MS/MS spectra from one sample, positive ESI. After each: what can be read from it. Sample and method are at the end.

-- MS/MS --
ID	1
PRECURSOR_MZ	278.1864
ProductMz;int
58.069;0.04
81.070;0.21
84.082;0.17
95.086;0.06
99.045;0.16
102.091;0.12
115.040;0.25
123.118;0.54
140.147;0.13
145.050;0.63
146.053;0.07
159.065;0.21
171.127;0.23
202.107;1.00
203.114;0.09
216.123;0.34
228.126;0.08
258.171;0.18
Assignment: Fragments with one fitting formula: 99.045 C5H7O2+, 95.086 C7H11+, 81.070 C6H9+. Retention 3.5 min.

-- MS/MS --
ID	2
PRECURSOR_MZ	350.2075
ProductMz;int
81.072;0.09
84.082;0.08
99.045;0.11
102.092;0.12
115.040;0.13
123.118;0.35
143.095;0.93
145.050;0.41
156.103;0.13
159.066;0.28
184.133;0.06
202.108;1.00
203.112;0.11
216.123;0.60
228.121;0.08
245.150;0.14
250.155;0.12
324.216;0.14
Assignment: Best ion formula, uncertain: C18H28N3O4+. This spectrum alone may not be enough to confirm it. Retention 3.7 min.
Annotated peaks: 84.082 C5H10N+ | 102.092 C5H12NO+ | 115.040 C5H7O3+ | 123.118 C9H15+ | 145.050 C6H9O4+ | 156.103 C8H14NO2+ | 159.066 C7H11O4+ | 184.133 C10H18NO2+ | 202.108 C9H16NO4+ | 216.123 C10H18NO4+ | 245.150 C11H21N2O4+ | 250.155 C13H20N3O2+

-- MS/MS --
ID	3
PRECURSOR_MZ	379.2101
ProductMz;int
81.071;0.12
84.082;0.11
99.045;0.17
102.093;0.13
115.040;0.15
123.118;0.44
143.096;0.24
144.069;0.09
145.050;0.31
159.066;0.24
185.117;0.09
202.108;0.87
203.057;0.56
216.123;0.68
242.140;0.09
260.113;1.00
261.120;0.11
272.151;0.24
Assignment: Fragments with one fitting formula: 123.118 C9H15+, 99.045 C5H7O2+, 84.082 C5H10N+, 81.071 C6H9+. Retention 3.8 min.

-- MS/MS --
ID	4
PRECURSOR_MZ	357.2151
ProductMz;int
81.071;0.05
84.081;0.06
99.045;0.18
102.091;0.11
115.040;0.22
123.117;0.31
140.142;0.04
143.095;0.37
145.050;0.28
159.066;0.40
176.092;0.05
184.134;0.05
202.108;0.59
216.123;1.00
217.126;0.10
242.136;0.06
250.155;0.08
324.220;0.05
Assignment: Probably not a sample metabolite as such: magnesium adduct ion, MgC17H34N2O2Cl+. Retention 4.0 min.

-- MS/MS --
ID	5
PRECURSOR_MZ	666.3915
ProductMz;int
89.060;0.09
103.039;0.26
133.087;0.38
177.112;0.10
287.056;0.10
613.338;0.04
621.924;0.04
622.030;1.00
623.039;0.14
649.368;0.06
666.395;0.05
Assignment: Fragments with one fitting formula: 133.087 C6H13O3+, 103.039 C4H7O3+, 89.060 C4H9O2+. Commonly read as 133.087 (polyethylene glycol unit), though other structures fit. Retention 4.0 min.

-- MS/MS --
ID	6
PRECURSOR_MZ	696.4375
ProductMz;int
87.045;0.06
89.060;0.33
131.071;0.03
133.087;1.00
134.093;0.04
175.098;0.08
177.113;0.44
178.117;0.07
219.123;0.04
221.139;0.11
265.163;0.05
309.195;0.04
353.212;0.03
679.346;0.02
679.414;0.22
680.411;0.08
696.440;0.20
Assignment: Likely HO-PEG15-OH, OCCOCCOCCOCCOCCOCCOCCOCCOCCOCCOCCOCCOCCOCCOCCO (C30H62O16, [M+NH4]+). Class: Organooxygen compounds. Retention 4.0 min.
Ranked candidates for C30H62O16 [M+NH4]+: HO-PEG15-OH, OCCOCCOCCOCCOCCOCCOCCOCCOCCOCCOCCOCCOCCOCCOCCO 0.75 | none of these 0.25
Annotated peaks: 87.045 C4H7O2+ | 89.060 C4H9O2+ (*CCOCCO) | 133.087 C6H13O3+ (*CCOCCOCCO) | 177.113 C8H17O4+ (*CCOCCOCCOCCO) | 221.139 C10H21O5+ (*CCOCCOCCOCCOCCO) | 265.163 C12H25O6+ (*CCOCCOCCOCCOCCOCCO) | 679.414 C30H63O16+ (loss of NH3) | 680.411 C29H62NO16+ (loss of CH4) | 696.440 C30H66NO16+ precursor

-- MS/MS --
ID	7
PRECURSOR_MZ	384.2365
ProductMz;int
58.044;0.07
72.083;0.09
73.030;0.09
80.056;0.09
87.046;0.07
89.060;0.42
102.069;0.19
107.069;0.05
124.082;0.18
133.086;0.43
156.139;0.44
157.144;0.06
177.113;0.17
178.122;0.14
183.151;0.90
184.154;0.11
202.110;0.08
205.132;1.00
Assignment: Fragments with one fitting formula: 156.139 C9H18NO+, 133.086 C6H13O3+, 89.060 C4H9O2+. Commonly read as 133.086 (polyethylene glycol unit), 89.060 (polyethylene glycol unit), though other structures fit. Retention 4.2 min.

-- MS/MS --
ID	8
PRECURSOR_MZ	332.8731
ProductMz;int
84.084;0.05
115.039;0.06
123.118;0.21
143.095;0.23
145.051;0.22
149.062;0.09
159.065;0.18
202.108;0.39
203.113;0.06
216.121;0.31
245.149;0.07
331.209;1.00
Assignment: Fragments with one fitting formula: 123.118 C9H15+, 115.039 C5H7O3+. Retention 4.3 min.

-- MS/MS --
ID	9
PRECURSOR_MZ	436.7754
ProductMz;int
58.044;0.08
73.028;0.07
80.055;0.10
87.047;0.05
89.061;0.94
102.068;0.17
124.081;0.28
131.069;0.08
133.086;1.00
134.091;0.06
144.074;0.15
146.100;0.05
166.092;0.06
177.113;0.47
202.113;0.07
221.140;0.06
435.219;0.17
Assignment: Fragments with one fitting formula: 89.061 C4H9O2+, 73.028 C3H5O2+. Commonly read as 89.061 (polyethylene glycol unit), though other structures fit. Retention 4.3 min.

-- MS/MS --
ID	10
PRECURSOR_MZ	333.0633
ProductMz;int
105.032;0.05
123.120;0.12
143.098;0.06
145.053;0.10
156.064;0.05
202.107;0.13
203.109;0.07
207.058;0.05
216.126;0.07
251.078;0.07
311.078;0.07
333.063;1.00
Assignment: Composition C12H14N4NaO4S+; not identified further. Another ion of the same compound would help confirm this. Retention 4.4 min.

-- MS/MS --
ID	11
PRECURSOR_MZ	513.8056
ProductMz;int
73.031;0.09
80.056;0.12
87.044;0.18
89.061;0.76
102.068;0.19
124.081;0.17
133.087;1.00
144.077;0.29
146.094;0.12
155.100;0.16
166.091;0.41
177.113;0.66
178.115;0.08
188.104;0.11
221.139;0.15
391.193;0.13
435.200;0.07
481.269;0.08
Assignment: Fragments with one fitting formula: 89.061 C4H9O2+, 87.044 C4H7O2+. Commonly read as 89.061 (polyethylene glycol unit), though other structures fit. Retention 4.4 min.

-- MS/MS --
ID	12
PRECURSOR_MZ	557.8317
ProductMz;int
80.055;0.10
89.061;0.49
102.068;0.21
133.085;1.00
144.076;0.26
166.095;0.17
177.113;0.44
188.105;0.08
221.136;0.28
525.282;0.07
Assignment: Fragments with one fitting formula: 144.076 C5H10N3O2+, 89.061 C4H9O2+. Commonly read as 89.061 (polyethylene glycol unit), though other structures fit. Retention 4.5 min.

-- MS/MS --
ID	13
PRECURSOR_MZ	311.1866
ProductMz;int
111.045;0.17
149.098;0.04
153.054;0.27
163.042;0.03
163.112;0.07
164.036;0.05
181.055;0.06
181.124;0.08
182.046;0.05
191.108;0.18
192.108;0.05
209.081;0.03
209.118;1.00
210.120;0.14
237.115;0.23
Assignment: Likely formula C17H26O5 ([M+H]+, ion C17H27O5+). Retention 5.9 min.
Annotated peaks: 111.045 C6H7O2+ | 153.054 C8H9O3+ | 163.112 C11H15O+ | 191.108 C12H15O2+ | 209.118 C12H17O3+

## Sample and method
MS platform: maXis
Run type: blank
Method: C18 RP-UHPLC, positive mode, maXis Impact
Study: GFOP - Food - Plate20 fruit/veg
Tags: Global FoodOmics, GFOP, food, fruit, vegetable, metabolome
